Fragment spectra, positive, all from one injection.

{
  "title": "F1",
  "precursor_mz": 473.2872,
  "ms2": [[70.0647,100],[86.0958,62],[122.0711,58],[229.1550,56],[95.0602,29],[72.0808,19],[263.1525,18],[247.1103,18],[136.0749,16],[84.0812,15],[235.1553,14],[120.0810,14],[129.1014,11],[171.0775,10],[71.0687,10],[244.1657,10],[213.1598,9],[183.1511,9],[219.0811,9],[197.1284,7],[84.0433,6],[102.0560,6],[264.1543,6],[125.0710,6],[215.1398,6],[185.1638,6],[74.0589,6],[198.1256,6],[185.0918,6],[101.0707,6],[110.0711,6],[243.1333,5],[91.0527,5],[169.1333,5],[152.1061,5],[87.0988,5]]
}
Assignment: Small ions: 125.0710 C6H9N2O+, 122.0711 C6H8N3+, 120.0810 C8H10N+, 110.0711 C5H8N3+, 101.0707 C4H9N2O+, 95.0602 C5H7N2+, 84.0812 C5H10N+, 72.0808 C4H10N+, 70.0647 C4H8N+. No confident formula. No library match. It comes off at 8.4 min.

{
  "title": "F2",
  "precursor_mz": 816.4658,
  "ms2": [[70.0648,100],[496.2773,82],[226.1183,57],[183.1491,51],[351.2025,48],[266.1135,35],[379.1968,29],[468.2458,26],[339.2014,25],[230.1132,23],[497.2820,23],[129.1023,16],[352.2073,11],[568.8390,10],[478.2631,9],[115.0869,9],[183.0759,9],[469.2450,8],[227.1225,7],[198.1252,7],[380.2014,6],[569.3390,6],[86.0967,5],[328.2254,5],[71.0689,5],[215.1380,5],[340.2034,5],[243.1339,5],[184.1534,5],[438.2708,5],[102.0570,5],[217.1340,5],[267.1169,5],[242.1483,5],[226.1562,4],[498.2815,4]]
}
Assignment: Small ions: 129.1023 C6H13N2O+, 115.0869 C5H11N2O+, 86.0967 C5H12N+, 70.0648 C4H8N+. No confident formula. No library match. It comes off at 8.5 min.

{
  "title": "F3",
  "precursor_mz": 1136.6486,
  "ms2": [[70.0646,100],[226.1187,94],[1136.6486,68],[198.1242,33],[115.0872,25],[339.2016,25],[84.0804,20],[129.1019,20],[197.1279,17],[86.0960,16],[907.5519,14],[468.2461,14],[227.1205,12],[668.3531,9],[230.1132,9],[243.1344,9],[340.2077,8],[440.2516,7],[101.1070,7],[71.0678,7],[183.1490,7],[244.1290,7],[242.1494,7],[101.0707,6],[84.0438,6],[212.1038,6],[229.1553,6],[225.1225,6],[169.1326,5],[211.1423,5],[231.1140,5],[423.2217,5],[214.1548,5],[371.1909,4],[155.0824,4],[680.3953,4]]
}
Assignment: Small ions: 115.0872 C5H11N2O+, 101.1070 C5H13N2+, 101.0707 C4H9N2O+, 86.0960 C5H12N+, 84.0804 C5H10N+, 84.0438 C4H6NO+, 70.0646 C4H8N+. No confident formula. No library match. It comes off at 8.5 min.

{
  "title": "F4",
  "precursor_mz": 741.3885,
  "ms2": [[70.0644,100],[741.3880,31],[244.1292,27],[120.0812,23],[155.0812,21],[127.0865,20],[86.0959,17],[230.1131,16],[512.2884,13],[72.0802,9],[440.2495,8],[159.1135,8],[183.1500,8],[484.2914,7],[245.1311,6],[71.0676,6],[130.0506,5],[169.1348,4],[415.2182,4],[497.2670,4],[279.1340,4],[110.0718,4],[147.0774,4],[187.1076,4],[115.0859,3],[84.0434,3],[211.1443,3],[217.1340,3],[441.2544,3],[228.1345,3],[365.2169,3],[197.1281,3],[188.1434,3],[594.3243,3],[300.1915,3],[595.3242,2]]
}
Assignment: Small ions: 130.0506 C5H8NO3+, 127.0865 C6H11N2O+, 120.0812 C8H10N+, 86.0959 C5H12N+, 72.0802 C4H10N+. No confident formula. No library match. It comes off at 8.5 min.

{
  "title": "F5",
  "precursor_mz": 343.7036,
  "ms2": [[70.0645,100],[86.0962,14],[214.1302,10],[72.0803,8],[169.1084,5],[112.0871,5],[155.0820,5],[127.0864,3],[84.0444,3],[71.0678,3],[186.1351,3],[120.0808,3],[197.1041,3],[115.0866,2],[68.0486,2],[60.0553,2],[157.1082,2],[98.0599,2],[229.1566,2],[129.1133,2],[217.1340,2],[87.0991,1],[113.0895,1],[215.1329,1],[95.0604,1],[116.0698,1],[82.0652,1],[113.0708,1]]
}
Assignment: Small ions: 112.0871 C5H10N3+, 86.0962 C5H12N+, 72.0803 C4H10N+, 70.0645 C4H8N+. No confident formula. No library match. It comes off at 8.5 min.

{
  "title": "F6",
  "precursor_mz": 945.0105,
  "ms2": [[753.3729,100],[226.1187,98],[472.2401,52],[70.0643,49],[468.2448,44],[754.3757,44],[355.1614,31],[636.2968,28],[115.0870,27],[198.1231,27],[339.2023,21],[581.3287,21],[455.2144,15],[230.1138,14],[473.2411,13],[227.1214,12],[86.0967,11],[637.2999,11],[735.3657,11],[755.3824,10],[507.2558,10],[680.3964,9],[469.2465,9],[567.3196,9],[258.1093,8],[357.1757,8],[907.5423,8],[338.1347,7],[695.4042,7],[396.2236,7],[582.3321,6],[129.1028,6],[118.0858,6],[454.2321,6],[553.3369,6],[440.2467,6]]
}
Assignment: Small ions: 129.1028 C6H13N2O+, 118.0858 C5H12NO2+, 115.0870 C5H11N2O+, 86.0967 C5H12N+. No confident formula. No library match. It comes off at 8.5 min.

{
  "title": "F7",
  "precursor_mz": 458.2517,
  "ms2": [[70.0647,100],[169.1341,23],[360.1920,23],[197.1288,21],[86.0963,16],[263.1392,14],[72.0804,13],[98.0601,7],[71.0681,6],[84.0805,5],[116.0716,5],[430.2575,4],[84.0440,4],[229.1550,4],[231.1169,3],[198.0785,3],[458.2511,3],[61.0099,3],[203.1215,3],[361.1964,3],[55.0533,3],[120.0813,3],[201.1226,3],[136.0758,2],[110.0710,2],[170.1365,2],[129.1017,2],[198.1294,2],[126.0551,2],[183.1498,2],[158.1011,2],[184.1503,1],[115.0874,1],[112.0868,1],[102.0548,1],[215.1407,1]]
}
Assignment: Small ions: 169.1341 C9H17N2O+, 98.0601 C5H8NO+, 86.0963 C5H12N+, 84.0805 C5H10N+, 72.0804 C4H10N+, 70.0647 C4H8N+. No confident formula. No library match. It comes off at 8.6 min.

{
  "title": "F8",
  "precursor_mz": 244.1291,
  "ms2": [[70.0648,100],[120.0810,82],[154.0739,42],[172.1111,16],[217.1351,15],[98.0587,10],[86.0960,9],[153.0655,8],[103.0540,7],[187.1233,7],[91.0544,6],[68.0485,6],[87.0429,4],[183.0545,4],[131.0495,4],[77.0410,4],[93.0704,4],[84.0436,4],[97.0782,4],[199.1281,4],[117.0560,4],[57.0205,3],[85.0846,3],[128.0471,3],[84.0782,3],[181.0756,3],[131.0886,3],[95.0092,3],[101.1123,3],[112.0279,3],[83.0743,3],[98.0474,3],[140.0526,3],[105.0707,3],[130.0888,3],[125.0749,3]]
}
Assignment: Candidate ion formulas, none certain: C10H18N3O4+ 0.50. The first would be C10H17N3O4 as [M+H]+. Under C10H18N3O4+: main product ions: 153.0655 C7H9N2O2+, 120.0810 C8H10N+, 103.0540 C8H7+, 91.0544 C7H7+, 86.0960 C5H12N+, 70.0648 C4H8N+. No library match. It comes off at 8.4 min.

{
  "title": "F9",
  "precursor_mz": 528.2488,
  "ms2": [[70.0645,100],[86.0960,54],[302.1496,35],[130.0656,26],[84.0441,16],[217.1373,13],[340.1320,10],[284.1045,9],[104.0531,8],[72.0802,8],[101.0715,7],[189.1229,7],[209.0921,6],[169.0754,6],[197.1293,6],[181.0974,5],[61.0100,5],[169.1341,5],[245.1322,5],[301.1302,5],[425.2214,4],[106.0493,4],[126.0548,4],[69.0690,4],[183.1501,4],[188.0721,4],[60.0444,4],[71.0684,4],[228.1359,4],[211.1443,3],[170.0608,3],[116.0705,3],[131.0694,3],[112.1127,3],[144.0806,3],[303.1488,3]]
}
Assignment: Likely formula C23H37N5O7S ([M+H]+, ion C23H38N5O7S+). (p = 0.82). It comes off at 8.5 min.
Possible structures for C23H37N5O7S [M+H]+ (probability): CCC(C)C(NC(=O)C(CCSC)NC(=O)C1CCCN1C(=O)C1CCC(=O)N1)C(=O)NCC(=O)O (in silico) 0.13; other 0.87
Assigned peaks: 425.2214 C20H33N4O4S+ loss of C3H5NO3; 340.1320 C15H22N3O4S+ loss of C8H16N2O3; 301.1302 C15H17N4O3+; 217.1373 C10H21N2OS+; 209.0921 C10H13N2O3+; 197.1293 C10H17N2O2+; 189.1229 C8H17N2O3+; 183.1501 C10H19N2O+; 181.0974 C9H13N2O2+; 169.1341 C9H17N2O+; 130.0656 C9H8N+; 126.0548 C6H8NO2+; 106.0493 C3H8NO3+; 104.0531 C4H10NS+; 101.0715 C4H9N2O+; 86.0960 C5H12N+; 84.0441 C4H6NO+; 72.0802 C4H10N+; 70.0645 C4H8N+; 69.0690 C5H9+; 61.0100 C2H5S+; 60.0444 C2H6NO+

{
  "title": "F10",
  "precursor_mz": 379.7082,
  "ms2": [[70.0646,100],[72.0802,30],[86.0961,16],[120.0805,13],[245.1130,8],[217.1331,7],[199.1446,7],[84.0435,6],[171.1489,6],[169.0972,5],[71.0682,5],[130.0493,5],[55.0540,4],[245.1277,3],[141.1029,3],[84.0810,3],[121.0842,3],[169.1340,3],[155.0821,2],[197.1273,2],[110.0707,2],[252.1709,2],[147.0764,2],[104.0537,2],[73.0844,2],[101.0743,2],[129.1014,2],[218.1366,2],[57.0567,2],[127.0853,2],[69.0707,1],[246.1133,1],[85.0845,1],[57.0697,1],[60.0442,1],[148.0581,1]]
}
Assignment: Small ions: 120.0805 C8H10N+, 86.0961 C5H12N+, 72.0802 C4H10N+, 70.0646 C4H8N+. No confident formula. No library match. It comes off at 8.6 min.

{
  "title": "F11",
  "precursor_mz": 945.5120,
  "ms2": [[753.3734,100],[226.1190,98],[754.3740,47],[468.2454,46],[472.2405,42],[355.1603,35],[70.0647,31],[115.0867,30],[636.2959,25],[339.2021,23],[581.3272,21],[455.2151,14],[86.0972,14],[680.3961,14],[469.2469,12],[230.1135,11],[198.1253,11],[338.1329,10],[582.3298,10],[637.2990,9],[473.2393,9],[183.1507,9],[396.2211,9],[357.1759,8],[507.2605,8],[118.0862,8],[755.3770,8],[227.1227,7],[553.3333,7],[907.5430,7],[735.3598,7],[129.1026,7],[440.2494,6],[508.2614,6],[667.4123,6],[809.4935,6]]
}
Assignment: Small ions: 129.1026 C6H13N2O+, 118.0862 C5H12NO2+, 115.0867 C5H11N2O+, 70.0647 C4H8N+. No confident formula. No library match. It comes off at 8.5 min.

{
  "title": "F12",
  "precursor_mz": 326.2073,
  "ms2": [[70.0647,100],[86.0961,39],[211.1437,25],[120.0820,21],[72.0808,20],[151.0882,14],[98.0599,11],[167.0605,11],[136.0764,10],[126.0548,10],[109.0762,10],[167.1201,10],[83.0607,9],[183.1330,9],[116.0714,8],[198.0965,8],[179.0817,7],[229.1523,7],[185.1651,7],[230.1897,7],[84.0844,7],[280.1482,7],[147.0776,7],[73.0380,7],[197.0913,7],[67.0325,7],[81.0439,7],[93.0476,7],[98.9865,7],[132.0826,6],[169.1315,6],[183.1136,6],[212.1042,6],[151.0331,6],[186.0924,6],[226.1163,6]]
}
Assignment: Tentative composition C16H28N3O4+. Possibly formed in the source. (p = 0.59). It comes off at 8.6 min.
Assigned peaks: 211.1437 C11H19N2O2+ loss of C5H9NO2; 197.0913 C9H13N2O3+ loss of C7H15NO; 185.1651 C10H21N2O+ loss of C6H7NO3; 183.1136 C9H15N2O2+ loss of C7H13NO2; 179.0817 C9H11N2O2+ loss of C7H17NO2; 167.0605 C11H7N2+ loss of C5H21NO4; 136.0764 C8H10NO+ loss of C8H18N2O3; 126.0548 C6H8NO2+; 116.0714 C5H10NO2+; 109.0762 C6H9N2+; 98.0599 C5H8NO+; 86.0961 C5H12N+; 83.0607 C4H7N2+; 81.0439 C4H5N2+; 72.0808 C4H10N+; 70.0647 C4H8N+

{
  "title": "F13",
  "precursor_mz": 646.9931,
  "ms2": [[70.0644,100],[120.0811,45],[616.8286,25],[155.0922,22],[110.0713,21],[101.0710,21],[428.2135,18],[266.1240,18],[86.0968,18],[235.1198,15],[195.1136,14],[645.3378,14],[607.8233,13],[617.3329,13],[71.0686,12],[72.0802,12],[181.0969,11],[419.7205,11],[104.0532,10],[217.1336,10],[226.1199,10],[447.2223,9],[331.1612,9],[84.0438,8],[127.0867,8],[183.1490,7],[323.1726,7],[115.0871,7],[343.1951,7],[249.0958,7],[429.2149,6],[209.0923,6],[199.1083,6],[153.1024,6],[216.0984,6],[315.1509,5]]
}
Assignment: Small ions: 153.1024 C8H13N2O+, 127.0867 C6H11N2O+, 120.0811 C8H10N+, 115.0871 C5H11N2O+, 110.0713 C5H8N3+, 101.0710 C4H9N2O+, 86.0968 C5H12N+, 72.0802 C4H10N+. No confident formula. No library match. It comes off at 8.6 min.

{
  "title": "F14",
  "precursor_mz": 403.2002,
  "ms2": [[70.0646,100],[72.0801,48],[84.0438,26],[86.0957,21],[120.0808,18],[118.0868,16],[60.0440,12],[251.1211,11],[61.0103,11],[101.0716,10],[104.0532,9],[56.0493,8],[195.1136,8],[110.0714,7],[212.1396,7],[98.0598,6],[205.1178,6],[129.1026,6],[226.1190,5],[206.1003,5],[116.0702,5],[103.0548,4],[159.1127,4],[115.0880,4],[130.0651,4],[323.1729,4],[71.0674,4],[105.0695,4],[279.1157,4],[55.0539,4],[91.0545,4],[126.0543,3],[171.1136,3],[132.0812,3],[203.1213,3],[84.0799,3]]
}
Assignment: Small ions: 129.1026 C6H13N2O+, 120.0808 C8H10N+, 118.0868 C5H12NO2+, 110.0714 C5H8N3+, 101.0716 C4H9N2O+, 98.0598 C5H8NO+, 84.0438 C4H6NO+, 70.0646 C4H8N+, 60.0440 C2H6NO+, 56.0493 C3H6N+. No confident formula. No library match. It comes off at 8.5 min.

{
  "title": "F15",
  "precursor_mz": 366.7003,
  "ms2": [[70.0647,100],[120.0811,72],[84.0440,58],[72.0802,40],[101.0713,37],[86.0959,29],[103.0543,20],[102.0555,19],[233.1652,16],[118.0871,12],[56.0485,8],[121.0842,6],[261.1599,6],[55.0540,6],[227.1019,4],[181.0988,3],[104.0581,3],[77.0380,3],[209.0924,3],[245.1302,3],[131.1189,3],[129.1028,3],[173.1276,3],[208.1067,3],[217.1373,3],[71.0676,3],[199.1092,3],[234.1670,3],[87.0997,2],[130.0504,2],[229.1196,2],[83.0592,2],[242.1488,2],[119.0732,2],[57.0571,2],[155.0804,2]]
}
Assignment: Small ions: 120.0811 C8H10N+, 103.0543 C8H7+, 102.0555 C4H8NO2+, 101.0713 C4H9N2O+, 86.0959 C5H12N+, 84.0440 C4H6NO+, 72.0802 C4H10N+, 70.0647 C4H8N+, 55.0540 C4H7+. No confident formula. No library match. It comes off at 8.6 min.

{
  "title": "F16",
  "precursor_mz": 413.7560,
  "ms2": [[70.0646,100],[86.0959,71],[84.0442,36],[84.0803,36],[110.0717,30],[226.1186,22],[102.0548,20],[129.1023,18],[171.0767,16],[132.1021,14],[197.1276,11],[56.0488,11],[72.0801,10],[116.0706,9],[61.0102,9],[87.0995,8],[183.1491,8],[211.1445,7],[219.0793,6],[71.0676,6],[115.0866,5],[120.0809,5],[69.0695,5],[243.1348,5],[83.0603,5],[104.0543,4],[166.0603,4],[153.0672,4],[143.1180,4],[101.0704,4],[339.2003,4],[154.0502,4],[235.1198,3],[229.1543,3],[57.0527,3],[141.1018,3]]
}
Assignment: Small ions: 171.0767 C7H11N2O3+, 132.1021 C6H14NO2+, 129.1023 C6H13N2O+, 120.0809 C8H10N+, 116.0706 C5H10NO2+, 115.0866 C5H11N2O+, 102.0548 C4H8NO2+, 86.0959 C5H12N+, 84.0803 C5H10N+, 84.0442 C4H6NO+, 70.0646 C4H8N+. No confident formula. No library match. It comes off at 8.5 min.

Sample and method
Species: Pseudomonas aeruginosa
Instrument: timsTOF Pro
Material: bacterial cell pellet
Medium: LB medium
Method: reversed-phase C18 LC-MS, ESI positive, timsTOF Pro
Time: grown to OD600 about 2
Extract: methanol
Strain: isolate ESP046
Study: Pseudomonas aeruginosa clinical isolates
Keywords: Pseudomonas aeruginosa
